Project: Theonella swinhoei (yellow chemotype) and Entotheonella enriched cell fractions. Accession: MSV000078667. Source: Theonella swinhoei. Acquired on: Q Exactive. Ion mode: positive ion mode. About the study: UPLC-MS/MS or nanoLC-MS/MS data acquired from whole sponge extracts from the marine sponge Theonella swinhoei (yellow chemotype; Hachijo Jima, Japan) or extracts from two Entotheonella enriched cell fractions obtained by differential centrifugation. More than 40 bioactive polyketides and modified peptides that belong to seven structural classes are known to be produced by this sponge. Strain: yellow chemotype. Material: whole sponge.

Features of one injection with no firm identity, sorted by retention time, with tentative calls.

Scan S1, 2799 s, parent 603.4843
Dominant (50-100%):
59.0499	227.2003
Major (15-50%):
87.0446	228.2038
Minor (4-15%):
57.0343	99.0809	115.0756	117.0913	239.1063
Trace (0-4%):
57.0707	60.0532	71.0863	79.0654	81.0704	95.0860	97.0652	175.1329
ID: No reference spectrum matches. No formula scored well. Low-mass fragments fit 117.0913 C6H13O2+, 115.0756 C6H11O2+, 99.0809 C6H11O+, 87.0446 C4H7O2+, 59.0499 C3H7O+, 57.0343 C3H5O+.

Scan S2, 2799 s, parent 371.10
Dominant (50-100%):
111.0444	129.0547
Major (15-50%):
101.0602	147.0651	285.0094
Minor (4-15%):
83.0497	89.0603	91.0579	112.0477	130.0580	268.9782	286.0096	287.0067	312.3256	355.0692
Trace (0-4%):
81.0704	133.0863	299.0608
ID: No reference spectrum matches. No formula scored well. Low-mass fragments fit 111.0444 C6H7O2+, 101.0602 C5H9O2+.

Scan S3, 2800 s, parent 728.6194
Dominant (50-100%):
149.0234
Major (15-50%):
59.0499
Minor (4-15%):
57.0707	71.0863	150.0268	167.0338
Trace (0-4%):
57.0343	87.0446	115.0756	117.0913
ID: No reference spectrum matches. No formula scored well. Low-mass fragments fit 71.0863 C5H11+, 59.0499 C3H7O+.

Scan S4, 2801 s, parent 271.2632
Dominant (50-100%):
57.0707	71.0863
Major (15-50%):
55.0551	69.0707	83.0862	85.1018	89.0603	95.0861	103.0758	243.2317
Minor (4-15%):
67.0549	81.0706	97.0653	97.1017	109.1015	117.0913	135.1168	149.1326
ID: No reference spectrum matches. No formula scored well. Low-mass fragments fit 117.0913 C6H13O2+, 103.0758 C5H11O2+, 97.1017 C7H13+, 89.0603 C4H9O2+, 85.1018 C6H13+, 83.0862 C6H11+, 71.0863 C5H11+, 69.0707 C5H9+, 67.0549 C5H7+. Often a marker: 89.0603 (polyethylene glycol unit); isomers are possible.

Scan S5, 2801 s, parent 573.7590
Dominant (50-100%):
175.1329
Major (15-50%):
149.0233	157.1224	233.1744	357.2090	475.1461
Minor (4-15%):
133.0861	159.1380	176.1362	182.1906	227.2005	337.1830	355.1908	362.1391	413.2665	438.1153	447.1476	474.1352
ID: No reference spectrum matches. No formula scored well.

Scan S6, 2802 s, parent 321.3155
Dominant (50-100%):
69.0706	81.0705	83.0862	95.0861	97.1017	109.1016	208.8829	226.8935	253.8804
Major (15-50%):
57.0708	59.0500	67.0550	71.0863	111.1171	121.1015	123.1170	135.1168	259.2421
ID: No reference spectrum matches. No formula scored well. Low-mass fragments fit 123.1170 C9H15+, 121.1015 C9H13+, 111.1171 C8H15+, 109.1016 C8H13+, 97.1017 C7H13+, 95.0861 C7H11+, 83.0862 C6H11+, 81.0705 C6H9+, 71.0863 C5H11+, 69.0706 C5H9+, 67.0550 C5H7+, 59.0500 C3H7O+.

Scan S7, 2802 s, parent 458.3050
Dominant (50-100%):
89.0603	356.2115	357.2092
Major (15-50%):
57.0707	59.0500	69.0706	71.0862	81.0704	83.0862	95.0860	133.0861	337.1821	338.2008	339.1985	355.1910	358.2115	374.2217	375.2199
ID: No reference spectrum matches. No formula scored well. Low-mass fragments fit 95.0860 C7H11+, 89.0603 C4H9O2+, 83.0862 C6H11+, 81.0704 C6H9+, 71.0862 C5H11+, 69.0706 C5H9+, 59.0500 C3H7O+, 57.0707 C4H9+. Often a marker: 89.0603 (polyethylene glycol unit); isomers are possible.

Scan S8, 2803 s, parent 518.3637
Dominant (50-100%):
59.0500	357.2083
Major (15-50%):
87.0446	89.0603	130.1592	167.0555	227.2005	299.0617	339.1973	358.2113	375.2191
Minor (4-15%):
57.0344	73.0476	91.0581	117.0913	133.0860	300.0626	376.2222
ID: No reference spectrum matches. No formula scored well. Low-mass fragments fit 130.1592 C8H20N+, 117.0913 C6H13O2+, 89.0603 C4H9O2+, 87.0446 C4H7O2+, 59.0500 C3H7O+. Often a marker: 89.0603 (polyethylene glycol unit); isomers are possible.

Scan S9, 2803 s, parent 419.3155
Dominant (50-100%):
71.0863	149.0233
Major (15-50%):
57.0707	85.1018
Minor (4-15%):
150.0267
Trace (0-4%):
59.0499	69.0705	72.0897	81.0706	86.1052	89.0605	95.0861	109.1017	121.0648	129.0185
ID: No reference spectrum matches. No formula scored well. Low-mass fragments fit 85.1018 C6H13+, 71.0863 C5H11+, 57.0707 C4H9+.

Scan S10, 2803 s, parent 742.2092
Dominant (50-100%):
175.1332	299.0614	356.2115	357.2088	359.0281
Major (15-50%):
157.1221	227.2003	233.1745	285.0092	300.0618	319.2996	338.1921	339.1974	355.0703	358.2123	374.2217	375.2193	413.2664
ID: Reads as siloxane background ion. This scan alone may not settle the call. Confidence 0.93.

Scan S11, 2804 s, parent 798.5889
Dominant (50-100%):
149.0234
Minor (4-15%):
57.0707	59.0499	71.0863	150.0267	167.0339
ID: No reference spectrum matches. No formula scored well. Low-mass fragments fit 71.0863 C5H11+, 59.0499 C3H7O+.

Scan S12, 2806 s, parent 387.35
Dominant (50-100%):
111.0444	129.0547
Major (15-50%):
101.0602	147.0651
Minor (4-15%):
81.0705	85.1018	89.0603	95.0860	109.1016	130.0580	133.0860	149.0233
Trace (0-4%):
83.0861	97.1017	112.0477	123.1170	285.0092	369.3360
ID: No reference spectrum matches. No formula scored well. Low-mass fragments fit 111.0444 C6H7O2+, 101.0602 C5H9O2+, 95.0860 C7H11+, 89.0603 C4H9O2+.

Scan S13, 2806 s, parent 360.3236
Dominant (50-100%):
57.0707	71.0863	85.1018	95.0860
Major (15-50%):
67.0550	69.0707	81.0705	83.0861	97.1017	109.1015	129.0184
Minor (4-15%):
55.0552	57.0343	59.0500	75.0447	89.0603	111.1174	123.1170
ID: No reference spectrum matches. No formula scored well. Low-mass fragments fit 123.1170 C9H15+, 111.1174 C8H15+, 109.1015 C8H13+, 97.1017 C7H13+, 95.0860 C7H11+, 89.0603 C4H9O2+, 85.1018 C6H13+, 83.0861 C6H11+, 81.0705 C6H9+, 75.0447 C3H7O2+, 71.0863 C5H11+, 69.0707 C5H9+, 67.0550 C5H7+, 59.0500 C3H7O+, 57.0343 C3H5O+.

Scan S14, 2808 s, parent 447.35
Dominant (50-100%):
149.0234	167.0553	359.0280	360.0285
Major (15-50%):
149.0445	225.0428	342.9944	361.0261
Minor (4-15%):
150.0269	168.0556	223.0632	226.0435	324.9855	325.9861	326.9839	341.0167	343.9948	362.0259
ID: Reads as siloxane background ion. Confidence 0.95.

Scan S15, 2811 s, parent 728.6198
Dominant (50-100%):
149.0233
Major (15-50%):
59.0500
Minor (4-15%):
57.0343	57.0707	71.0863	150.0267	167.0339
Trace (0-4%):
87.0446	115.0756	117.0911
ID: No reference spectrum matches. No formula scored well. Low-mass fragments fit 71.0863 C5H11+, 59.0500 C3H7O+.

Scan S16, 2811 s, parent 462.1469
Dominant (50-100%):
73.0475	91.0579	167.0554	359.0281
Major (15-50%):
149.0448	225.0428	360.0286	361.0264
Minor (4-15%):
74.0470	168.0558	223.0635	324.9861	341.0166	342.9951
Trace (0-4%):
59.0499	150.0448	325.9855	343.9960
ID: Reads as siloxane background ion. Confidence 0.95.

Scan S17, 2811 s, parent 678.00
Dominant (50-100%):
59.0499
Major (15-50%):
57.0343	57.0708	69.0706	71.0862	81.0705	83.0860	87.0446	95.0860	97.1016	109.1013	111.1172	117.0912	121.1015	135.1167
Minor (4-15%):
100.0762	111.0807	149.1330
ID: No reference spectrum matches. No formula scored well. Low-mass fragments fit 149.1330 C11H17+, 121.1015 C9H13+, 117.0912 C6H13O2+, 111.1172 C8H15+, 111.0807 C7H11O+, 109.1013 C8H13+, 100.0762 C5H10NO+, 97.1016 C7H13+, 95.0860 C7H11+, 87.0446 C4H7O2+, 83.0860 C6H11+, 81.0705 C6H9+, 71.0862 C5H11+, 69.0706 C5H9+, 59.0499 C3H7O+, 57.0343 C3H5O+.

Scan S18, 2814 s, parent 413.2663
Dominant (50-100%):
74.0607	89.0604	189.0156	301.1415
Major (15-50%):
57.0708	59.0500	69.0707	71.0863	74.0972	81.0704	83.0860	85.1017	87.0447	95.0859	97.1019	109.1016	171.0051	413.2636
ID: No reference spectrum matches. No formula scored well. Low-mass fragments fit 109.1016 C8H13+, 97.1019 C7H13+, 95.0859 C7H11+, 89.0604 C4H9O2+, 87.0447 C4H7O2+, 85.1017 C6H13+, 83.0860 C6H11+, 81.0704 C6H9+, 74.0972 C4H12N+, 74.0607 C3H8NO+, 71.0863 C5H11+, 69.0707 C5H9+, 59.0500 C3H7O+. Often a marker: 89.0604 (polyethylene glycol unit); isomers are possible.

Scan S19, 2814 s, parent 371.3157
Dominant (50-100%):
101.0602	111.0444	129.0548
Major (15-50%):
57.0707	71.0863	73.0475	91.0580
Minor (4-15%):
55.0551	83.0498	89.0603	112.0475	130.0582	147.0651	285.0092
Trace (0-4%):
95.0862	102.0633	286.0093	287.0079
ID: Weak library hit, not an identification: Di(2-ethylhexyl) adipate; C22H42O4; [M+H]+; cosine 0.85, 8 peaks. No formula scored well. Low-mass fragments fit 111.0444 C6H7O2+, 101.0602 C5H9O2+, 89.0603 C4H9O2+, 83.0498 C5H7O+, 71.0863 C5H11+.

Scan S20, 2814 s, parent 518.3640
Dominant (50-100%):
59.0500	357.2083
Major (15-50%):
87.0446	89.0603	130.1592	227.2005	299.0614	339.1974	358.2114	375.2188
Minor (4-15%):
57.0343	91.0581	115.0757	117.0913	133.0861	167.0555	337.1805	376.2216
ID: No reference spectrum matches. No formula scored well. Low-mass fragments fit 130.1592 C8H20N+, 117.0913 C6H13O2+, 115.0757 C6H11O2+, 89.0603 C4H9O2+, 87.0446 C4H7O2+, 59.0500 C3H7O+, 57.0343 C3H5O+. Often a marker: 89.0603 (polyethylene glycol unit); isomers are possible.

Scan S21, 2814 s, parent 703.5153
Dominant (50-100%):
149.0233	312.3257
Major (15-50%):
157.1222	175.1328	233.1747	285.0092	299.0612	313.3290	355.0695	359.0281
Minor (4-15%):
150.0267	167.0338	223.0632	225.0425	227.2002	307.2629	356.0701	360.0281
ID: Reads as siloxane background ion. This scan alone may not settle the call. Confidence 0.93.

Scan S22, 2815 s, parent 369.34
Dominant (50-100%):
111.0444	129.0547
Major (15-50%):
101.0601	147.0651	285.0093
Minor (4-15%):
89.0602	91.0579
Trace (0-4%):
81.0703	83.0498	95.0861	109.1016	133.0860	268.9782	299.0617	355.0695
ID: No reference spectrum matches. No formula scored well. Low-mass fragments fit 111.0444 C6H7O2+, 101.0601 C5H9O2+, 89.0602 C4H9O2+.

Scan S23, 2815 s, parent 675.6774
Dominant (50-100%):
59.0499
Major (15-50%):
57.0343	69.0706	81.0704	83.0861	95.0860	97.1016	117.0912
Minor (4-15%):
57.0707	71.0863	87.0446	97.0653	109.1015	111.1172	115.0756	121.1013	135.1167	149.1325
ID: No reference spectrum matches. No formula scored well. Low-mass fragments fit 121.1013 C9H13+, 117.0912 C6H13O2+, 115.0756 C6H11O2+, 111.1172 C8H15+, 109.1015 C8H13+, 97.1016 C7H13+, 97.0653 C6H9O+, 95.0860 C7H11+, 87.0446 C4H7O2+, 83.0861 C6H11+, 81.0704 C6H9+, 71.0863 C5H11+, 69.0706 C5H9+, 59.0499 C3H7O+, 57.0707 C4H9+, 57.0343 C3H5O+.

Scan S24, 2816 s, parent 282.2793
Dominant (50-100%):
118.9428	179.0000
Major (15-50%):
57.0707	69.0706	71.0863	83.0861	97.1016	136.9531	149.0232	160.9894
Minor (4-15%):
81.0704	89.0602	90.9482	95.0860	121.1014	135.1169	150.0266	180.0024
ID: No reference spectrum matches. No formula scored well. Low-mass fragments fit 97.1016 C7H13+, 95.0860 C7H11+, 83.0861 C6H11+, 81.0704 C6H9+, 71.0863 C5H11+, 69.0706 C5H9+, 57.0707 C4H9+.

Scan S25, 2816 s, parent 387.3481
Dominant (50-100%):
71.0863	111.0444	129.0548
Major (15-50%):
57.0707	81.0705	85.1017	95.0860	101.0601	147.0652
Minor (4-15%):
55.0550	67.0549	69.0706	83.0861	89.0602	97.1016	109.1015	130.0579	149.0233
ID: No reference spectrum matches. No formula scored well. Low-mass fragments fit 111.0444 C6H7O2+, 109.1015 C8H13+, 101.0601 C5H9O2+, 97.1016 C7H13+, 95.0860 C7H11+, 89.0602 C4H9O2+, 85.1017 C6H13+, 83.0861 C6H11+, 81.0705 C6H9+, 71.0863 C5H11+, 69.0706 C5H9+, 67.0549 C5H7+, 57.0707 C4H9+, 55.0550 C4H7+.
